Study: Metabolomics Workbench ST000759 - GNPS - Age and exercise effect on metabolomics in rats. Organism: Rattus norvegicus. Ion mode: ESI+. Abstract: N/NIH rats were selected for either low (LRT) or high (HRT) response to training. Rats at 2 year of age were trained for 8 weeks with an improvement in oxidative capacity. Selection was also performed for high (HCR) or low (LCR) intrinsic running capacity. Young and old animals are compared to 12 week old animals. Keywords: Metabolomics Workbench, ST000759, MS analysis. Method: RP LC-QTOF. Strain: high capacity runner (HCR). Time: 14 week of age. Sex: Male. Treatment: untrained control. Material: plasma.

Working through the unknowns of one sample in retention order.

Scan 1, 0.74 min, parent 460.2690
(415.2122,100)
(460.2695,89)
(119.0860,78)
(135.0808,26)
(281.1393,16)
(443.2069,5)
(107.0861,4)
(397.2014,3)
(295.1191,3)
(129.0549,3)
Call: Ion formula probably C26H38NO6+. Estimated probability 0.59.
Peak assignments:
- 119.0860: C9H11+
- 135.0808: C9H11O+
- 281.1393: C15H21O5+
- 415.2122: C24H31O6+
- 460.2695: precursor

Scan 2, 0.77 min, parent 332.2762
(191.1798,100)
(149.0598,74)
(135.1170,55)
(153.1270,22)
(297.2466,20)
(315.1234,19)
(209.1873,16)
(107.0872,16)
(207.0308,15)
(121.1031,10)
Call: Likely siloxane background ion. This scan alone may not settle the call. Estimated probability 0.73.

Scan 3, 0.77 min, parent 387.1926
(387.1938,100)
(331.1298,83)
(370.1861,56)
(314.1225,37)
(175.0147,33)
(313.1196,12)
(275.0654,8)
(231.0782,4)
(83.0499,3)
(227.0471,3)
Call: Ion formula probably C21H27N2O5+. This scan alone may not settle the call. Estimated probability 0.69.
Peak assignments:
- 83.0499: C5H7O+
- 275.0654: C13H11N2O5+
- 313.1196: C17H17N2O4+
- 331.1298: C17H19N2O5+
- 387.1938: precursor

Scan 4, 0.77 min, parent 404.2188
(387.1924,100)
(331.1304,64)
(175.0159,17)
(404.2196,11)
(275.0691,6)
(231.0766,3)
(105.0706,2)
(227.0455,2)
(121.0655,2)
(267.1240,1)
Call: Likely metal adduct ion. Estimated probability 0.57.

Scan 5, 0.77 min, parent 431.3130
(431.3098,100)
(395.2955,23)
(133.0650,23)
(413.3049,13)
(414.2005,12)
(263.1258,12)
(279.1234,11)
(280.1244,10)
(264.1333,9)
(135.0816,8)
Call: Tentative formulas, best first: C27H43O4+, score 0.63. Assuming C27H43O4+: main product ions: 413.3049 C27H41O3+, 395.2955 C27H39O2+, 135.0816 C9H11O+, 133.0650 C9H9O+. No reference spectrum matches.

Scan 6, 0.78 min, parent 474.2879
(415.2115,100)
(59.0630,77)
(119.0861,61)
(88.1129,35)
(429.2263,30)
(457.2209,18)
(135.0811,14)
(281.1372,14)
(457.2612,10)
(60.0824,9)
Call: Small ions: 135.0811 C9H11O+, 119.0861 C9H11+, 88.1129 C5H14N+. No formula scored well. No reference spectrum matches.

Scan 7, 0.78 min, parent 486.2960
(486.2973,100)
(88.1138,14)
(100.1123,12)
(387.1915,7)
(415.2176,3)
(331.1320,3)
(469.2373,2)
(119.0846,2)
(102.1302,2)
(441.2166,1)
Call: Small ions: 100.1123 C6H14N+. No formula scored well. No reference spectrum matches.

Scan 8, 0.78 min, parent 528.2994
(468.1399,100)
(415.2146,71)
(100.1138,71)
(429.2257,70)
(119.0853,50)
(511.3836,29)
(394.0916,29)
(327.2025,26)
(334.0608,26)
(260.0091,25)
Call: Small ions: 119.0853 C9H11+. No formula scored well. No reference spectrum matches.

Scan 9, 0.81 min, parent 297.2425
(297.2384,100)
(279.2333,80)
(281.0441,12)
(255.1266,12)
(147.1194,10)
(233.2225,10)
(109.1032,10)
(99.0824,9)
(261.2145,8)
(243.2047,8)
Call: Mass differences fit H2O to 279.2333. Tentative formulas, best first: C18H33O3+, score 0.45. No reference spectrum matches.

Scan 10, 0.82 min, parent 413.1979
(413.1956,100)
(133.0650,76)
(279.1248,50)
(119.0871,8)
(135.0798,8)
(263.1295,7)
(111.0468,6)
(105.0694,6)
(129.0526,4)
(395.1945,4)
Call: Ion C24H29O6+, likely [M+H]+ of C24H28O6; structure open. Estimated probability 0.87.
Peak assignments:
- 105.0694: C8H9+
- 133.0650: C9H9O+
- 135.0798: C9H11O+
- 263.1295: C15H19O4+
- 279.1248: C15H19O5+
- 413.1956: precursor

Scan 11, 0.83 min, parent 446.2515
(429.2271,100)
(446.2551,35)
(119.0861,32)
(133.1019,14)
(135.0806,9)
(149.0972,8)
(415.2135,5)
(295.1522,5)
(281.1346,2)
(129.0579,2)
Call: Mass differences fit NH3 to 429.2271. Small ions: 149.0972 C10H13O+, 133.1019 C10H13+, 119.0861 C9H11+. No formula scored well. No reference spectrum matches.

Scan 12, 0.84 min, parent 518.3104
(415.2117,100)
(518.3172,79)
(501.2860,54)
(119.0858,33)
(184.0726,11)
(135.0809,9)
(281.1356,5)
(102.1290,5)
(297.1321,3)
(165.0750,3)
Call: Mass differences fit NH3 to 501.2860. Tentative formulas, best first: C29H44NO7+, score 0.60; C27H45NNaO7+, score 0.10. Top candidate: [M+NH4]+ of C29H40O7. Assuming C29H44NO7+: main product ions: 501.2860 C29H41O7+, 415.2117 C24H31O6+, 135.0809 C9H11O+, 119.0858 C9H11+. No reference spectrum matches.

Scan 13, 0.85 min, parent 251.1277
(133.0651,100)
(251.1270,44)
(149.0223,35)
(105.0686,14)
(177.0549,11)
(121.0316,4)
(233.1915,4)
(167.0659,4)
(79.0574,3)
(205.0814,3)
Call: Ion formula probably C14H19O4+. The call may need more than this one scan. Estimated probability 0.65.
Peak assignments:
- 133.0651: C9H9O+
- 149.0223: C8H5O3+
- 177.0549: C10H9O3+
- 251.1270: precursor

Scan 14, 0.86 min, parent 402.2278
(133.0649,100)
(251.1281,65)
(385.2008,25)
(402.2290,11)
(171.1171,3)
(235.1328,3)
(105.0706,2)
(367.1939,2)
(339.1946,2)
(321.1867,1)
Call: Ion formula probably C23H32NO5+. Estimated probability 0.67.
Peak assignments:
- 133.0649: C9H9O+
- 251.1281: C14H19O4+
- 385.2008: C23H29O5+
- 402.2290: precursor

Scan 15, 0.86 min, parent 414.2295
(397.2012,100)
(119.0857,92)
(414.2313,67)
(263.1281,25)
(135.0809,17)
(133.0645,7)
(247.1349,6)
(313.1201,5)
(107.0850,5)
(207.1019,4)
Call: Mass differences fit NH3 to 397.2012. Tentative formulas, best first: C24H32NO5+, score 0.59. Top candidate: [M+NH4]+ of C24H28O5. Assuming C24H32NO5+: fragments: 397.2012 C24H29O5+, 263.1281 C15H19O4+, 207.1019 C12H15O3+, 135.0809 C9H11O+, 133.0645 C9H9O+, 119.0857 C9H11+, 107.0850 C8H11+. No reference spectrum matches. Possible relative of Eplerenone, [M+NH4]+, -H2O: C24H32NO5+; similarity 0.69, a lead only.

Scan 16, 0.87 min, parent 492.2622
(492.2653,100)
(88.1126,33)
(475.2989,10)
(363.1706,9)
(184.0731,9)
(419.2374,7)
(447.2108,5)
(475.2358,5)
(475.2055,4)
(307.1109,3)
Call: Mass differences fit NH3 to 475.2358. Small ions: 88.1126 C5H14N+. No formula scored well. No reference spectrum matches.

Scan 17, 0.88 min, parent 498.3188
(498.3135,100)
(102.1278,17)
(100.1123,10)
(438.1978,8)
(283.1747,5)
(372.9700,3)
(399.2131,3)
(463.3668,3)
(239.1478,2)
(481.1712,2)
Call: Small ions: 102.1278 C6H16N+, 100.1123 C6H14N+. No formula scored well. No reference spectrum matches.

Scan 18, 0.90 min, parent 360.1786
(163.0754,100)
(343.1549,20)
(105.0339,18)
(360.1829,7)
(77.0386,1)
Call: [M+NH4]+ of C20H22O5; a weak lead is Di(propylene glycol) dibenzoate, CC(COCC(C)OC(=O)c1ccccc1)OC(=O)c1ccccc1 or something close to it. Estimated probability 0.58.
Peak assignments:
- 105.0339: C7H5O+
- 163.0754: C10H11O2+
- 343.1549: C20H23O5+
- 360.1829: precursor
Possible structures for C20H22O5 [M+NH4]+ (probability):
- Di(propylene glycol) dibenzoate, CC(COCC(C)OC(=O)c1ccccc1)OC(=O)c1ccccc1: 0.40
- 3-(3-benzoyloxypropoxy)propyl benzoate, O=C(OCCCOCCCOC(=O)c1ccccc1)c1ccccc1: 0.08
- 2-(2-benzoyloxypropoxy)propyl benzoate, CC(COC(=O)c1ccccc1)OCC(C)OC(=O)c1ccccc1: 0.04
- 2-(1-benzoyloxypropan-2-yloxy)propyl benzoate, CC(COC(=O)c1ccccc1)OC(C)COC(=O)c1ccccc1: 0.03
- something else: 0.45

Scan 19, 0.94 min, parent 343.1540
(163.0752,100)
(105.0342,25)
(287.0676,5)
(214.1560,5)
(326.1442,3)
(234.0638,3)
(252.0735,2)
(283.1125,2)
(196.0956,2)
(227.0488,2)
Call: Likely Di(propylene glycol) dibenzoate, CC(COCC(C)OC(=O)c1ccccc1)OC(=O)c1ccccc1 or a close isomer (C20H22O5, [M+H]+). This scan alone may not settle the call. Estimated probability 0.71.
Peak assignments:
- 105.0342: C7H5O+
- 163.0752: C10H11O2+
Possible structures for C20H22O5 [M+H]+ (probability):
- Di(propylene glycol) dibenzoate, CC(COCC(C)OC(=O)c1ccccc1)OC(=O)c1ccccc1: 0.33
- 3-(3-benzoyloxypropoxy)propyl benzoate, O=C(OCCCOCCCOC(=O)c1ccccc1)c1ccccc1: 0.04
- 2-(2-benzoyloxypropoxy)propyl benzoate, CC(COC(=O)c1ccccc1)OCC(C)OC(=O)c1ccccc1: 0.04
- something else: 0.59

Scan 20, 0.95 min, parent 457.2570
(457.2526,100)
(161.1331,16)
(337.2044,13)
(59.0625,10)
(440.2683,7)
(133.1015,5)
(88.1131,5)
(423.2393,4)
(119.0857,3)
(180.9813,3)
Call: Small ions: 161.1331 C12H17+, 133.1015 C10H13+, 119.0857 C9H11+, 88.1131 C5H14N+. No formula scored well. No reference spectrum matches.

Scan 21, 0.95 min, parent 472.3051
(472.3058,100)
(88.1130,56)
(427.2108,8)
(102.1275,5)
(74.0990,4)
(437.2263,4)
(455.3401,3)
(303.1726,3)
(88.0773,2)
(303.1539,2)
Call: Small ions: 102.1275 C6H16N+, 88.1130 C5H14N+. No formula scored well. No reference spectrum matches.

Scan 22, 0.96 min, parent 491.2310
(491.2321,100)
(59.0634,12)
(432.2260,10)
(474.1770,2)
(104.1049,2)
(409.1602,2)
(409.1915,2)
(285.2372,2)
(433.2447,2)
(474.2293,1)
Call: Ion formula probably C24H35N4O5S+. The call may need more than this one scan.

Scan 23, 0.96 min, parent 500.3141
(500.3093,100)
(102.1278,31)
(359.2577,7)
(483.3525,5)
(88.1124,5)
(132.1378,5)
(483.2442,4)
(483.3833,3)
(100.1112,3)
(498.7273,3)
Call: Small ions: 132.1378 C7H18NO+, 102.1278 C6H16N+, 100.1112 C6H14N+, 88.1124 C5H14N+. No formula scored well. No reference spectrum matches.

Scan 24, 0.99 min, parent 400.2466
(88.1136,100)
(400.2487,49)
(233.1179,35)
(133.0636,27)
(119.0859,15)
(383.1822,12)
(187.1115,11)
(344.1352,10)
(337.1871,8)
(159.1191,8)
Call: Ion formula probably C22H35NNaO4+. Another ion of the same compound would help confirm this.

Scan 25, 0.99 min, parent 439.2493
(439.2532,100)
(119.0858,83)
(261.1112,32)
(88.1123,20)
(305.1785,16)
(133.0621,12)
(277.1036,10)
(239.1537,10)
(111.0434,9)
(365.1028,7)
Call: Small ions: 119.0858 C9H11+, 88.1123 C5H14N+. No formula scored well. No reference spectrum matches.

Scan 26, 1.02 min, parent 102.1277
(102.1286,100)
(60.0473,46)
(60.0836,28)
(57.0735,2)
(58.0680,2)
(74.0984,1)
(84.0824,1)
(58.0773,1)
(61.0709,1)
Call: Ion formula probably C6H16N+.

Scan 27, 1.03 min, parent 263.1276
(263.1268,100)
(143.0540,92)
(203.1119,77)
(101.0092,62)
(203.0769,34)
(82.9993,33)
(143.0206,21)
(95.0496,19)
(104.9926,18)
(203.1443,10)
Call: Ion formula probably C15H19O4+. The call may need more than this one scan. Some main peaks are unassigned, so the spectrum may be mixed.

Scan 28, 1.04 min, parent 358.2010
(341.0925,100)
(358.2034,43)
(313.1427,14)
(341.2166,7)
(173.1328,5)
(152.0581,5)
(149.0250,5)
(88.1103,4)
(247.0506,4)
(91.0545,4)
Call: Ion formula probably C21H28NO4+. The call may need more than this one scan. Some main peaks are unassigned, so the spectrum may be mixed.

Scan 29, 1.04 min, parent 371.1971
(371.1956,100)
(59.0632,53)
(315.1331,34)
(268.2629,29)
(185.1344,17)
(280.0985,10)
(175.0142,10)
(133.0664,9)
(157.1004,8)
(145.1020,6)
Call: Mass differences fit C4H8 to 315.1331. Small ions: 145.1020 C11H13+. No formula scored well. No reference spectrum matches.

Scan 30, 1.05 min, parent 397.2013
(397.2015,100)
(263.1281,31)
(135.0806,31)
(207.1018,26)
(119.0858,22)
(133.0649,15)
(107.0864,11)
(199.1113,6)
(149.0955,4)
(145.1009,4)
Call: Ion formula probably C24H29O5+. Estimated probability 0.58.
Peak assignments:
- 107.0864: C8H11+
- 119.0858: C9H11+
- 133.0649: C9H9O+
- 135.0806: C9H11O+
- 145.1009: C11H13+
- 149.0955: C10H13O+
- 199.1113: C14H15O+
- 207.1018: C12H15O3+
- 263.1281: C15H19O4+
- 397.2015: precursor
Possible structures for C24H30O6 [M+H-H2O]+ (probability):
- Dimethyldibenzylidene sorbitol, Cc1ccc(C2OC3COC(c4ccc(C)c(C)c4)OC3C(C(O)CO)O2)cc1C: 0.10
- Cc1cc(C)cc(C2OC3COC(c4cc(C)cc(C)c4)OC3C(C(O)CO)O2)c1: 0.03
- something else: 0.87
